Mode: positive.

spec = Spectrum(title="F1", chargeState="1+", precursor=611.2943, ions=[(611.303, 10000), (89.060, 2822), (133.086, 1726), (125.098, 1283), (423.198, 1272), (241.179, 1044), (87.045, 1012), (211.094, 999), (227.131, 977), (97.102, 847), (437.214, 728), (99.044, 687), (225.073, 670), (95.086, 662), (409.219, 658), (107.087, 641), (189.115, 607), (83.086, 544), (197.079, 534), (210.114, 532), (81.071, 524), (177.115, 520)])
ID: Fragments with one fitting formula: 99.044 C5H7O2+, 97.102 C7H13+, 95.086 C7H11+, 89.060 C4H9O2+, 87.045 C4H7O2+, 83.086 C6H11+, 81.071 C6H9+. Often a marker: 89.060 (polyethylene glycol unit); isomers are possible. RT = 264 s

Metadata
Organism or sample type: Homo sapiens
Mass spectrometer: Q Exactive
Preparation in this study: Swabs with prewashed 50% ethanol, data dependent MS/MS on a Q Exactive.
Extract: 50% ethanol swab
Material: skin or object surface swab
Dataset: MS Group 4 Person 4.1 through 4.4
